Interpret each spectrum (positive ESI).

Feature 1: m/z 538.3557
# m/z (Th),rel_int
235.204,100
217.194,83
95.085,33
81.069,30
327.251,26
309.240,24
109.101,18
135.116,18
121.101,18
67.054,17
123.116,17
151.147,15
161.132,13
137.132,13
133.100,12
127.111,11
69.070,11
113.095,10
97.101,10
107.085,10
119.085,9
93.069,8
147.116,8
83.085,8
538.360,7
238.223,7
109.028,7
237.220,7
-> C26H52NO10+; most likely C26H48O10 as [M+NH4]+. No structure assigned. Confidence 0.79. RT 9.3 min.
Peak assignments: 538.360 precursor | 327.251 C19H35O4+ | 237.220 C16H29O+ | 235.204 C16H27O+ | 217.194 C16H25+ | 161.132 C12H17+ | 151.147 C11H19+ | 147.116 C11H15+ | 137.132 C10H17+ | 135.116 C10H15+ | 133.100 C10H13+ | 127.111 C8H15O+ | 123.116 C9H15+ | 121.101 C9H13+ | 119.085 C9H11+ | 113.095 C7H13O+ | 109.101 C8H13+ | 109.028 C6H5O2+ | 107.085 C8H11+ | 97.101 C7H13+ | 95.085 C7H11+ | 93.069 C7H9+ | 83.085 C6H11+ | 81.069 C6H9+ | 69.070 C5H9+ | 67.054 C5H7+

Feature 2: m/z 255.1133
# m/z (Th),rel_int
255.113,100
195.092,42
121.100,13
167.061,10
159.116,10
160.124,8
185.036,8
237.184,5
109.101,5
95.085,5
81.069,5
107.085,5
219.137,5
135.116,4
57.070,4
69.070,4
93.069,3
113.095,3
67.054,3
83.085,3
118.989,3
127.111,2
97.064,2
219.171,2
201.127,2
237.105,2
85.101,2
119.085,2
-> Best ion formula, uncertain: C14H20ClO2+. Confidence 0.89. RT 9.4 min.
Peak assignments: 255.113 precursor | 219.137 C14H19O2+ (HCl lost) | 201.127 C14H17O+ (H3ClO lost) | 195.092 C12H16Cl+ (C2H4O2 lost) | 185.036 C9H10ClO2+ (C5H10 lost) | 167.061 C10H12Cl+ (C4H8O2 lost) | 160.124 C12H16+• | 159.116 C12H15+ (C2H5ClO2 lost) | 135.116 C10H15+ | 127.111 C8H15O+ | 121.100 C9H13+ | 119.085 C9H11+ | 118.989 C4H4ClO2+ | 113.095 C7H13O+ | 109.101 C8H13+ | 107.085 C8H11+ | 97.064 C6H9O+ | 95.085 C7H11+ | 93.069 C7H9+ | 85.101 C6H13+ | 83.085 C6H11+ | 81.069 C6H9+ | 69.070 C5H9+ | 67.054 C5H7+ | 57.070 C4H9+

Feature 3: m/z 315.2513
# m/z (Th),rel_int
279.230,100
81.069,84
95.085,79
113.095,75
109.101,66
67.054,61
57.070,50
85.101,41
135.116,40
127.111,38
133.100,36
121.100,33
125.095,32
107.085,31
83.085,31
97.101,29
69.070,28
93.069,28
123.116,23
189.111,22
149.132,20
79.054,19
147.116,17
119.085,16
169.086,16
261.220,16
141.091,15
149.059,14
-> C18H35O4+; most likely C18H34O4 as [M+H]+. No structure assigned. Likely class: Fatty Acyls. Confidence 0.89. RT 9.4 min.
Peak assignments: 279.230 C18H31O2+ (2 H2O lost) | 261.220 C18H29O+ (3 H2O lost) | 189.111 C9H17O4+ | 169.086 C9H13O3+ | 149.132 C11H17+ | 147.116 C11H15+ | 141.091 C8H13O2+ | 135.116 C10H15+ | 133.100 C10H13+ | 127.111 C8H15O+ | 125.095 C8H13O+ | 123.116 C9H15+ | 121.100 C9H13+ | 119.085 C9H11+ | 113.095 C7H13O+ | 109.101 C8H13+ | 107.085 C8H11+ | 97.101 C7H13+ | 95.085 C7H11+ | 93.069 C7H9+ | 85.101 C6H13+ | 83.085 C6H11+ | 81.069 C6H9+ | 79.054 C6H7+ | 69.070 C5H9+ | 67.054 C5H7+ | 57.070 C4H9+

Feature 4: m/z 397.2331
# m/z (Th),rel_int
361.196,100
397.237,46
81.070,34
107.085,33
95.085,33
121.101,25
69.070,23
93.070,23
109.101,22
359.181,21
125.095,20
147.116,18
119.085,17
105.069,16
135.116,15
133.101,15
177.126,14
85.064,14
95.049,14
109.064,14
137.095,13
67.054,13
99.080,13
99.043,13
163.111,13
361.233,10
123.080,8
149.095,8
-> By mass alone: 163.111 C11H15O+, 149.095 C10H13O+, 147.116 C11H15+, 137.095 C9H13O+, 135.116 C10H15+, 133.101 C10H13+, 125.095 C8H13O+, 123.080 C8H11O+, 121.101 C9H13+, 119.085 C9H11+, 109.101 C8H13+, 109.064 C7H9O+, 107.085 C8H11+, 105.069 C8H9+, 99.080 C6H11O+, 99.043 C5H7O2+, 95.085 C7H11+, 95.049 C6H7O+, 93.070 C7H9+, 85.064 C5H9O+, 81.070 C6H9+, 69.070 C5H9+, 67.054 C5H7+. RT 9.4 min.

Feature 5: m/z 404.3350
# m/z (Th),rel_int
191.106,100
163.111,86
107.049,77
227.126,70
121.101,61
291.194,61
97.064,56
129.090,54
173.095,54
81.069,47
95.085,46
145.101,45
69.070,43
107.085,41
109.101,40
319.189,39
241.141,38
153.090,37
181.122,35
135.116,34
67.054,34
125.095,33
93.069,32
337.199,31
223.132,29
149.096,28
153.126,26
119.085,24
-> Ranked ion formulas (unconfirmed): C22H46NO5+ 0.68. If right, neutral C22H42O5, [M+NH4]+. Assuming C22H46NO5+: peaks explained: 191.106 C12H15O2+, 181.122 C11H17O2+, 173.095 C12H13O+, 163.111 C11H15O+, 153.126 C10H17O+, 153.090 C9H13O2+, 149.096 C10H13O+, 145.101 C11H13+, 135.116 C10H15+, 129.090 C7H13O2+, 125.095 C8H13O+, 121.101 C9H13+, 119.085 C9H11+, 109.101 C8H13+, 107.085 C8H11+, 107.049 C7H7O+, 97.064 C6H9O+, 95.085 C7H11+, 93.069 C7H9+, 81.069 C6H9+, 69.070 C5H9+, 67.054 C5H7+. RT 9.4 min.

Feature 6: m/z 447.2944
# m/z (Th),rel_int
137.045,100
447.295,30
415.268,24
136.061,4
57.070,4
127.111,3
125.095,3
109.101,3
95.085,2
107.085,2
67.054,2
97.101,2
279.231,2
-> Ranked ion formulas (unconfirmed): C24H39N4O4+ 0.75. If right, neutral C24H38N4O4, [M+H]+. Assuming C24H39N4O4+: fragments: 415.268 C23H35N4O3+, 137.045 C5H5N4O+. Neutral losses: CH4O to 415.268. RT 9.5 min.

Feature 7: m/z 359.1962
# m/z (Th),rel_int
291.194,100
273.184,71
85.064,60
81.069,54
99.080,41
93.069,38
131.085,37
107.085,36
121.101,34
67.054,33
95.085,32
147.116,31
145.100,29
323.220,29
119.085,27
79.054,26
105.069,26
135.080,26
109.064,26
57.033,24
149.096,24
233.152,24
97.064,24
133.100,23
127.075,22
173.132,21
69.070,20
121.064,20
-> Best ion formula, uncertain: C20H32KO3+. Confidence 0.87. RT 9.5 min.
Peak assignments: 291.194 C18H27O3+ (C2H5K lost) | 273.184 C18H25O2+ (C2H7KO lost) | 233.152 C15H21O2+ | 173.132 C13H17+ | 149.096 C10H13O+ | 147.116 C11H15+ | 145.100 C11H13+ | 135.080 C9H11O+ | 133.100 C10H13+ | 131.085 C10H11+ | 127.075 C7H11O2+ | 121.101 C9H13+ | 121.064 C8H9O+ | 119.085 C9H11+ | 109.064 C7H9O+ | 107.085 C8H11+ | 105.069 C8H9+ | 99.080 C6H11O+ | 97.064 C6H9O+ | 95.085 C7H11+ | 93.069 C7H9+ | 85.064 C5H9O+ | 81.069 C6H9+ | 79.054 C6H7+ | 69.070 C5H9+ | 67.054 C5H7+ | 57.033 C3H5O+

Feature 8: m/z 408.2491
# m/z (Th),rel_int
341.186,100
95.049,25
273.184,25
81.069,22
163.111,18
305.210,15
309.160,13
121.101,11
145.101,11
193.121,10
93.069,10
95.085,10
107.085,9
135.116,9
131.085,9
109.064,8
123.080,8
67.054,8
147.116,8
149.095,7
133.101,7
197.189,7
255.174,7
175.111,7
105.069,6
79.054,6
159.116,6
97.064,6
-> Best ion formula, uncertain: C20H39ClNO5+. Confidence 0.67. RT 9.5 min.
Peak assignments: 341.186 C19H30ClO3+ (CH9NO2 lost) | 309.160 C18H26ClO2+ (C2H13NO3 lost) | 197.189 C13H25O+ | 193.121 C12H17O2+ | 175.111 C12H15O+ | 163.111 C11H15O+ | 159.116 C12H15+ | 149.095 C10H13O+ | 147.116 C11H15+ | 145.101 C11H13+ | 135.116 C10H15+ | 133.101 C10H13+ | 131.085 C10H11+ | 123.080 C8H11O+ | 121.101 C9H13+ | 109.064 C7H9O+ | 107.085 C8H11+ | 105.069 C8H9+ | 97.064 C6H9O+ | 95.085 C7H11+ | 95.049 C6H7O+ | 93.069 C7H9+ | 81.069 C6H9+ | 79.054 C6H7+ | 67.054 C5H7+

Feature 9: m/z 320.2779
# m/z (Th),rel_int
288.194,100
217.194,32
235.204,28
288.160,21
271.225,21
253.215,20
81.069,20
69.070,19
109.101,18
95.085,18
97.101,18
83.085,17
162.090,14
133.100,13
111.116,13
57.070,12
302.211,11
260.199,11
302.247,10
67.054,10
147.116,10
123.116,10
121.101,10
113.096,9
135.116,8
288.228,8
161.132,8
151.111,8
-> C17H38NO4+; most likely C17H34O4 as [M+NH4]+. No structure assigned. Confidence 0.96. RT 9.5 min.
Possible structures for C17H34O4 [M+NH4]+ (probability): 10-hydroxy-9-methoxyhexadecanoic acid, CCCCCCC(O)C(CCCCCCCC(=O)O)OC: 10% | other: 90%
Peak assignments: 271.225 C16H31O3+ (CH7NO lost) | 253.215 C16H29O2+ (CH9NO2 lost) | 235.204 C16H27O+ (CH11NO3 lost) | 217.194 C16H25+ | 161.132 C12H17+ | 151.111 C10H15O+ | 147.116 C11H15+ | 135.116 C10H15+ | 133.100 C10H13+ | 123.116 C9H15+ | 121.101 C9H13+ | 113.096 C7H13O+ | 111.116 C8H15+ | 109.101 C8H13+ | 97.101 C7H13+ | 95.085 C7H11+ | 83.085 C6H11+ | 81.069 C6H9+ | 69.070 C5H9+ | 67.054 C5H7+ | 57.070 C4H9+

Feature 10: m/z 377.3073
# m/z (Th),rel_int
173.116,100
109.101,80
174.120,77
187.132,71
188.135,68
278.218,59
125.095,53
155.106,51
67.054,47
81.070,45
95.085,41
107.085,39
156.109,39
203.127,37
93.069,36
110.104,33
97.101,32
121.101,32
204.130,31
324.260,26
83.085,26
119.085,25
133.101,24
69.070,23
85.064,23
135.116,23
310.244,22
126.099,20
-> Best ion formula, uncertain: C20H42NO5+. The selected precursor is its M+1 isotope peak. Confidence 0.59. RT 9.5 min.

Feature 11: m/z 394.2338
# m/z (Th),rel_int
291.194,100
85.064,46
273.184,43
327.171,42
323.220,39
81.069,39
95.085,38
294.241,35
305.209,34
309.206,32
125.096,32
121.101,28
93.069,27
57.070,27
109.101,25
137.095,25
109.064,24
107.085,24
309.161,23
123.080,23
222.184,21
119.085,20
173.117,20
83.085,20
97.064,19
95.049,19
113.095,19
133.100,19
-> By mass alone: 173.117 C9H17O3+, 137.095 C9H13O+, 133.100 C10H13+, 125.096 C8H13O+, 123.080 C8H11O+, 121.101 C9H13+, 119.085 C9H11+, 113.095 C7H13O+, 109.101 C8H13+, 109.064 C7H9O+, 107.085 C8H11+, 97.064 C6H9O+, 95.085 C7H11+, 95.049 C6H7O+, 93.069 C7H9+, 85.064 C5H9O+, 83.085 C6H11+, 81.069 C6H9+, 57.070 C4H9+. RT 9.5 min.

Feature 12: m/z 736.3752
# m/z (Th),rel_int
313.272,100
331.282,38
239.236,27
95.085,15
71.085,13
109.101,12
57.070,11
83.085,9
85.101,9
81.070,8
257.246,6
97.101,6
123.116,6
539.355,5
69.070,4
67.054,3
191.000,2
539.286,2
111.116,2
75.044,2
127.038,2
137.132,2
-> By mass alone: 123.116 C9H15+, 109.101 C8H13+, 97.101 C7H13+, 95.085 C7H11+, 85.101 C6H13+, 83.085 C6H11+, 81.070 C6H9+, 71.085 C5H11+, 57.070 C4H9+. RT 9.6 min.

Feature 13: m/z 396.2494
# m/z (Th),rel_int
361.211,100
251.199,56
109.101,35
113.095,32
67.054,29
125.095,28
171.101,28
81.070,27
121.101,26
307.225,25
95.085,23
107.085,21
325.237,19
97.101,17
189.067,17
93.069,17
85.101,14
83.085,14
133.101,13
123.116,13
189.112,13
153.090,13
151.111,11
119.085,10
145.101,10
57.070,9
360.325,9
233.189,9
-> By mass alone: 153.090 C9H13O2+, 151.111 C10H15O+, 145.101 C11H13+, 133.101 C10H13+, 125.095 C8H13O+, 123.116 C9H15+, 121.101 C9H13+, 119.085 C9H11+, 113.095 C7H13O+, 109.101 C8H13+, 107.085 C8H11+, 97.101 C7H13+, 95.085 C7H11+, 93.069 C7H9+, 85.101 C6H13+, 83.085 C6H11+, 81.070 C6H9+, 67.054 C5H7+, 57.070 C4H9+. RT 9.7 min.

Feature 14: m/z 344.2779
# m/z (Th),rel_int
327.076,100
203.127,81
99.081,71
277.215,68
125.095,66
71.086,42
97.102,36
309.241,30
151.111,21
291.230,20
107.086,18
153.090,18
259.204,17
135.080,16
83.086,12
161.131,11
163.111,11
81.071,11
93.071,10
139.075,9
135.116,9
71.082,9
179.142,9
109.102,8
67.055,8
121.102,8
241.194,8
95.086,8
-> C19H38NO4+; most likely C19H34O4 as [M+NH4]+. No structure assigned. Confidence 0.88. RT 9.7 min.
Peak assignments: 309.241 C19H33O3+ (H2O + NH3 lost) | 291.230 C19H31O2+ (2 H2O + NH3 lost) | 277.215 C18H29O2+ (CH9NO2 lost) | 259.204 C18H27O+ (CH11NO3 lost) | 241.194 C18H25+ | 203.127 C10H19O4+ | 179.142 C12H19O+ | 163.111 C11H15O+ | 161.131 C12H17+ | 153.090 C9H13O2+ | 151.111 C10H15O+ | 139.075 C8H11O2+ | 135.116 C10H15+ | 135.080 C9H11O+ | 125.095 C8H13O+

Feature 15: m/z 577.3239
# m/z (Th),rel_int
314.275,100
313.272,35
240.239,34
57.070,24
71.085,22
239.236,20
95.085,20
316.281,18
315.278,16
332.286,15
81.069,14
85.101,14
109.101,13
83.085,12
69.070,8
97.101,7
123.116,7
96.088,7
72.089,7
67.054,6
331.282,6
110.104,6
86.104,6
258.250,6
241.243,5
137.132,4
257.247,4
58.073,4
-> By mass alone: 123.116 C9H15+, 109.101 C8H13+, 97.101 C7H13+, 95.085 C7H11+, 85.101 C6H13+, 83.085 C6H11+, 81.069 C6H9+, 71.085 C5H11+, 69.070 C5H9+, 67.054 C5H7+, 57.070 C4H9+. RT 9.7 min.

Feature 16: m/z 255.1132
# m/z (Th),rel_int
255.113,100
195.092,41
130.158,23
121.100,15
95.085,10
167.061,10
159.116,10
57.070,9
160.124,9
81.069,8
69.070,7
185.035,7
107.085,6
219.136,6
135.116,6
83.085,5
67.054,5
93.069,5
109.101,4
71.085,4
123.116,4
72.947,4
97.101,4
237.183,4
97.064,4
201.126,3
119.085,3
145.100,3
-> Best ion formula, uncertain: C14H20ClO2+. Confidence 0.89. RT 9.8 min.
Peak assignments: 255.113 precursor | 219.136 C14H19O2+ (HCl lost) | 201.126 C14H17O+ (H3ClO lost) | 195.092 C12H16Cl+ (C2H4O2 lost) | 185.035 C9H10ClO2+ (C5H10 lost) | 167.061 C10H12Cl+ (C4H8O2 lost) | 160.124 C12H16+• | 159.116 C12H15+ (C2H5ClO2 lost) | 145.100 C11H13+ | 135.116 C10H15+ | 123.116 C9H15+ | 121.100 C9H13+ | 119.085 C9H11+ | 109.101 C8H13+ | 107.085 C8H11+ | 97.101 C7H13+ | 97.064 C6H9O+ | 95.085 C7H11+ | 93.069 C7H9+ | 83.085 C6H11+ | 81.069 C6H9+ | 71.085 C5H11+ | 69.070 C5H9+ | 67.054 C5H7+ | 57.070 C4H9+

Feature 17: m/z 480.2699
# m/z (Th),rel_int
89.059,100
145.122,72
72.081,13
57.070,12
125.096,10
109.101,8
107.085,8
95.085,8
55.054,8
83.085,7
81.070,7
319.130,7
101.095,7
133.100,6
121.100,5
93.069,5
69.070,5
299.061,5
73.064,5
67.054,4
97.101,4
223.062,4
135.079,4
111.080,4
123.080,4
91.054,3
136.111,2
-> Ranked ion formulas (unconfirmed): C22H43NO8P+ 0.54. Assuming C22H43NO8P+: fragment formulas: 145.122 C8H17O2+, 133.100 C10H13+, 125.096 C8H13O+, 121.100 C9H13+, 109.101 C8H13+, 107.085 C8H11+, 101.095 C6H13O+, 97.101 C7H13+, 95.085 C7H11+, 93.069 C7H9+, 89.059 C4H9O2+, 83.085 C6H11+, 81.070 C6H9+, 73.064 C4H9O+, 72.081 C4H10N+, 69.070 C5H9+, 67.054 C5H7+, 57.070 C4H9+, 55.054 C4H7+. RT 9.9 min.

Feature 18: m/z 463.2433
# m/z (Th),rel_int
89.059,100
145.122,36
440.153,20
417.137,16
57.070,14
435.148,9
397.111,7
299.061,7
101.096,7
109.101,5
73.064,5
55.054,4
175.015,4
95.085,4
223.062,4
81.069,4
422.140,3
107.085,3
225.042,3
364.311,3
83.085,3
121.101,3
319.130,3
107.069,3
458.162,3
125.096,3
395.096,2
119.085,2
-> Ranked ion formulas (unconfirmed): C22H40O8P+ 0.40. By mass alone: 145.122 C8H17O2+, 101.096 C6H13O+, 89.059 C4H9O2+, 57.070 C4H9+. RT 9.9 min.

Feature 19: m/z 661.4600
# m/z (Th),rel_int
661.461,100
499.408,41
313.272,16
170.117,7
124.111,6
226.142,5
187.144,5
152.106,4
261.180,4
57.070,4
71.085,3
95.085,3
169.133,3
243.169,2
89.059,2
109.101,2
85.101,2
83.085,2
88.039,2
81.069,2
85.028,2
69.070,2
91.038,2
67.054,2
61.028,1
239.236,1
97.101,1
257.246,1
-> Ranked ion formulas (unconfirmed): C34H65N2O10+ 0.22. Neutral losses: C6H10O5 to 499.408. By mass alone: 170.117 C9H16NO2+, 169.133 C9H17N2O+, 152.106 C9H14NO+, 124.111 C8H14N+, 109.101 C8H13+, 95.085 C7H11+, 89.059 C4H9O2+, 85.101 C6H13+, 83.085 C6H11+, 71.085 C5H11+, 57.070 C4H9+. RT 9.9 min.

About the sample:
Source given for the study: environmental samples
Material: algae extract
Method: laboratory 30
Extract: PPL solid-phase extraction
Study: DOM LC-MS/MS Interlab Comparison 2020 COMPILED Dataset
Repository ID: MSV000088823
